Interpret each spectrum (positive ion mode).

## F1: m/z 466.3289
98.9832:31[H4O4P+] 136.9986:2 147.1144:2 155.0102:100[C3H8O5P+] 156.0145:3 173.0208:11[C3H10O6P+] 184.0716:2 229.0462:7 292.2957:3 327.2888:17[C20H39O3+] 328.2911:5
Identity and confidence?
Ion formula probably C23H49NO6P+. Estimated probability 0.90. It comes off at 9.0 min.

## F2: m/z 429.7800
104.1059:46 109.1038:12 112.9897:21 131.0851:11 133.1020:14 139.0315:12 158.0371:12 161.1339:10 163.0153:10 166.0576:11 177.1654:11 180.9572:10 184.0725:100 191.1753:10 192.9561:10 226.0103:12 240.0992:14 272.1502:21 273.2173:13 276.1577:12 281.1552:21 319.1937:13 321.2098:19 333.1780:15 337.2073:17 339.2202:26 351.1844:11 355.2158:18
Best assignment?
Low-mass fragments fit 131.0851 C10H11+, 104.1059 C5H14NO+. It comes off at 9.0 min.

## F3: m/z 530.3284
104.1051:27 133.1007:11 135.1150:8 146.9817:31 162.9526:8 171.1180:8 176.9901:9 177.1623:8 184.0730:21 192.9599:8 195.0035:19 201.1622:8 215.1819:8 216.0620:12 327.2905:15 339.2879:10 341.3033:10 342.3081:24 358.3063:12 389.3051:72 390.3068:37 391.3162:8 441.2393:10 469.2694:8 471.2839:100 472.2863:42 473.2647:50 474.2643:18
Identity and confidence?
Ion formula probably C23H44N7O7+. This spectrum alone may not be enough to confirm it. It comes off at 9.1 min.

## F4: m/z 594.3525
104.1063:41[C5H14NO+] 125.0000:3 146.9814:19[C2H5NaO4P+] 176.9900:3 184.0727:50 185.0744:3 301.1566:2 389.3021:6 390.3084:2 411.2873:3 491.2543:2 533.2653:3 535.2792:100[C27H45NaO7P+ (loss of C3H9N)] 536.2825:33 537.2855:6 578.3554:3 594.3488:22[C30H54NNaO7P+ (precursor)]
Identity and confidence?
Tentatively the lipid LPC 22:4 (C30H54NO7P, [M+Na]+). Estimated probability 0.52. It comes off at 9.1 min.

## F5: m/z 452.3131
98.9830:10[H4O4P+] 105.0669:7 107.0850:6[C8H11+] 109.0988:6 123.0431:7[C7H7O2+] 133.0965:5 135.1127:6 138.0172:6[C6H4NO3+] 147.1188:10 155.0095:9[C3H8O5P+] 162.0220:10 173.1294:5 184.0697:6 189.1609:9 213.1665:5 221.1554:5 280.2994:100[C19H38N+] 281.3014:10 298.3105:27[C19H40NO+] 299.3154:12 313.2777:6 377.3021:5 378.2762:14[C19H41NO4P+ (loss of C3H6O2)] 397.2378:6 430.3048:6 434.3017:12[C22H45NO5P+ (loss of H2O)] 447.2195:5 452.3133:13[C22H47NO6P+ (precursor)]
Annotation?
Ion formula probably C22H47NO6P+. Estimated probability 0.73. It comes off at 9.3 min.

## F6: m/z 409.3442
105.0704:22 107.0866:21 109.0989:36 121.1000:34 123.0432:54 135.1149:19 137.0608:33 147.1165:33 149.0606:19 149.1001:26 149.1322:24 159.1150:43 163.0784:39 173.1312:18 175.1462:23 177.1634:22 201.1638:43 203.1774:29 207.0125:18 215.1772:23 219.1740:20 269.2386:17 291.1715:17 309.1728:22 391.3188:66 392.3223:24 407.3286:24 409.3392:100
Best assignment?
Low-mass fragments fit 173.1312 C13H17+, 149.1322 C11H17+, 147.1165 C11H15+, 121.1000 C9H13+, 105.0704 C8H9+. It comes off at 9.3 min.

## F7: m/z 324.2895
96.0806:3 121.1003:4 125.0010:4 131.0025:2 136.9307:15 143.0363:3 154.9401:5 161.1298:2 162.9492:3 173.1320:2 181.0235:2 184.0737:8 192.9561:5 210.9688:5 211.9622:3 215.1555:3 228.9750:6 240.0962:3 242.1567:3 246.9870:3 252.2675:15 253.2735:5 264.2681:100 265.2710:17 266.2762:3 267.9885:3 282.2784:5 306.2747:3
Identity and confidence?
Losses from the precursor: C2H4O2 to 264.2681. Ranked ion formulas (unconfirmed): C20H38NO2+ (37% of fragment height). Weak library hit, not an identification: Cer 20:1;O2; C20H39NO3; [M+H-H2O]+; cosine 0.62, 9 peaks. It comes off at 9.3 min.

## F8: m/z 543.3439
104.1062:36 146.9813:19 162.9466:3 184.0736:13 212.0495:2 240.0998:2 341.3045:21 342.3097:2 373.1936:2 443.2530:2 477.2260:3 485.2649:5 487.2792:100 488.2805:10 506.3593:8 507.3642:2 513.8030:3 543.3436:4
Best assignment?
Losses from the precursor: C4H8 to 487.2792. Low-mass fragments fit 104.1062 C5H14NO+. It comes off at 9.5 min.

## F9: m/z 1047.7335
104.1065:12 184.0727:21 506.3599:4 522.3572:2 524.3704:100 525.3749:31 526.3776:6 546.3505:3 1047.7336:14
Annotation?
The ion is C52H109N2O14P2+. Some main peaks are unassigned, so the spectrum may be mixed. It comes off at 9.5 min.

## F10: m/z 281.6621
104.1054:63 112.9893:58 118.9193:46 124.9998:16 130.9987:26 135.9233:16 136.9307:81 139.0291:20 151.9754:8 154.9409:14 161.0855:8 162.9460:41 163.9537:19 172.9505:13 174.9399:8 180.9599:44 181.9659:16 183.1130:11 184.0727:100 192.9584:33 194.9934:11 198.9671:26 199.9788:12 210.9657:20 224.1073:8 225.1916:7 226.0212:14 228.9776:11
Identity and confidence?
Reads as inorganic or metal-containing ion. A better scan would help confirm this. Estimated probability 0.77. It comes off at 9.5 min.

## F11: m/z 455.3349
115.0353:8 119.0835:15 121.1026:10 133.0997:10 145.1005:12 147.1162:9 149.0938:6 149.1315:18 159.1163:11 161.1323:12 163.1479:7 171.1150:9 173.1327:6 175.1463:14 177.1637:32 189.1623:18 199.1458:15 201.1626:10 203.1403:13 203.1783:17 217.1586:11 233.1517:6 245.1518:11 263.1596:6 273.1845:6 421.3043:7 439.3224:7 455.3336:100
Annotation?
Low-mass fragments fit 173.1327 C13H17+, 163.1479 C12H19+, 161.1323 C12H17+, 159.1163 C12H15+, 149.1315 C11H17+, 147.1162 C11H15+, 145.1005 C11H13+, 133.0997 C10H13+. It comes off at 9.5 min.

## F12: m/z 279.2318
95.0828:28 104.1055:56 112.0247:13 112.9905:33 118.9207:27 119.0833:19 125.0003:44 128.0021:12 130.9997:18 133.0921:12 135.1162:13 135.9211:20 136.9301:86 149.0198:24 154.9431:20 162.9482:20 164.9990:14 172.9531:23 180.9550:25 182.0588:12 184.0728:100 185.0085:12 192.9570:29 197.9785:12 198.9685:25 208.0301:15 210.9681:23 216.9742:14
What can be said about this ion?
Low-mass fragments fit 135.1162 C10H15+. It comes off at 9.5 min.

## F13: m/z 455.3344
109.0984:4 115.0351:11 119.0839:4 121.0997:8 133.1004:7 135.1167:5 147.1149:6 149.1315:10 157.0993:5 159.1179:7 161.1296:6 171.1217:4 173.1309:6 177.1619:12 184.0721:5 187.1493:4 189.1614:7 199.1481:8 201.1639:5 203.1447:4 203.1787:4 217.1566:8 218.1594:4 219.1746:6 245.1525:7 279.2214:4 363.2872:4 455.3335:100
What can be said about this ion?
Low-mass fragments fit 149.1315 C11H17+, 135.1167 C10H15+, 133.1004 C10H13+. It comes off at 9.5 min.

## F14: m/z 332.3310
91.0533:18[C7H7+] 95.0848:3[C7H11+] 107.0832:4 133.1013:3 135.1193:4 141.0179:3 149.1339:3 154.9389:3 159.0636:3 159.1203:3 161.1317:4[C12H17+] 184.0758:3 203.0229:3 204.1019:3 204.1275:3 207.0897:3 240.1595:4 240.2682:86[C16H34N+ (loss of C7H8)] 241.2707:8 243.1845:3 249.0834:3 256.0286:3 257.0287:4 258.0192:4 270.9773:3 285.0111:3 289.1422:4 332.3298:100[C23H42N+ (precursor)]
Which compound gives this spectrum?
[M]+ of C23H42N; a weak lead is Benzyl-dimethyl-tetradecylammonium, CCCCCCCCCCCCCC[N+](C)(C)Cc1ccccc1 or something close to it. Estimated probability 0.58. It comes off at 9.5 min.
Possible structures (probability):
Benzyl-dimethyl-tetradecylammonium, CCCCCCCCCCCCCC[N+](C)(C)Cc1ccccc1 as [M]+, p=0.58
Piptamine(antibiotic), CCCCCCCCCCCCCCCN(C)Cc1ccccc1 as [M+H]+, p=0.05
N-benzylhexadecan-1-amine, CCCCCCCCCCCCCCCCNCc1ccccc1 as [M+H]+, p=0.04
something else, p=0.33

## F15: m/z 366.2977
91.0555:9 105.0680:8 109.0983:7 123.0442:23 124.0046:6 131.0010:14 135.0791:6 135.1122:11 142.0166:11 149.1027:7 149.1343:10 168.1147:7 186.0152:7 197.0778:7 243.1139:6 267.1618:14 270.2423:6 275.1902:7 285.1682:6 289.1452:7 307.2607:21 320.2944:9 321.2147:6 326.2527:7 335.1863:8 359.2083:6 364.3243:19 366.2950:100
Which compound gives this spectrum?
The ion is C20H41NNaO3+. This ion alone may not settle the call. It comes off at 9.6 min.

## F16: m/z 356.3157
95.0847:9[C7H11+] 97.1009:3 107.0818:5 109.1004:7[C8H13+] 110.1028:2 133.0999:3 135.1142:5 137.1310:3 147.1173:3 149.1288:3 161.1310:4 163.1483:3 187.1478:3 247.1640:3 262.2250:4 266.2825:16[C18H36N+ (loss of C3H6O3)] 267.2873:5 278.2831:100[C19H36N+ (loss of C2H6O3)] 279.2841:18 280.2889:3 296.2954:39[C19H38NO+ (loss of C2H4O2)] 297.2980:10 298.3007:3 320.2941:18[C21H38NO+ (loss of 2 H2O)] 321.2050:3 321.2962:3 338.3054:55[C21H40NO2+ (loss of H2O)] 339.3076:14
Annotation?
Tentatively the lipid Cer 21:1;O2 (C21H41NO3, [M+H]+). Estimated probability 0.59. It comes off at 9.6 min.

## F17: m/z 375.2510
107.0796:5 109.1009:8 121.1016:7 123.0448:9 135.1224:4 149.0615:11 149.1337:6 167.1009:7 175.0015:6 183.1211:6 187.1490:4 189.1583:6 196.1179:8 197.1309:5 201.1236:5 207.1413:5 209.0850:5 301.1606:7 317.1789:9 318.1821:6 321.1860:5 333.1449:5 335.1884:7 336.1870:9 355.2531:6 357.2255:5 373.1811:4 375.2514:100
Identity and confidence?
The ion is C21H36NaO4+. This ion alone may not settle the call. It comes off at 9.6 min.

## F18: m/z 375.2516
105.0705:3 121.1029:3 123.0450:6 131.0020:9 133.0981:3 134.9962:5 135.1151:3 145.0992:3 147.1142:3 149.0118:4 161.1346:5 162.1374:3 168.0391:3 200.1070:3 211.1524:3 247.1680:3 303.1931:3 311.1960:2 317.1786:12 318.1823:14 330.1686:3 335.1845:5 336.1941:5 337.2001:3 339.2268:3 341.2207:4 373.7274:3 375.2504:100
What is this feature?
The ion is C21H36NaO4+. This ion alone may not settle the call. It comes off at 9.7 min.

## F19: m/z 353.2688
91.0547:15[C7H7+] 93.0684:15 95.0843:27[C7H11+] 105.0692:21[C8H9+] 107.0849:39[C8H11+] 109.1001:26[C8H13+] 117.0673:9 119.0846:30[C9H11+] 121.1010:50[C9H13+] 123.1176:13 131.0853:31[C10H11+] 133.0992:29 135.1164:62[C10H15+] 137.1311:9[C10H17+] 145.1008:34[C11H13+] 147.1160:38[C11H15+] 149.1329:39 159.1163:26[C12H15+] 161.1317:20[C12H17+] 163.1470:29[C12H19+] 173.1321:27[C13H17+] 175.1469:11[C13H19+] 177.1633:8[C13H21+] 187.1481:18[C14H19+] 243.2111:30[C18H27+] 261.2211:100[C18H29O+ (loss of C3H8O3)] 262.2249:15 278.2825:16
What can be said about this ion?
Probably MG 18:3, C21H36O4, as [M+H]+. Estimated probability 0.83. It comes off at 9.7 min.

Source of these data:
Organism: Mus musculus
Instrument: maXis
Preparation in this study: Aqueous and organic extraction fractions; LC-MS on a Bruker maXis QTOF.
Run details: extract: aqueous
Dataset: Mouse dataset
Repository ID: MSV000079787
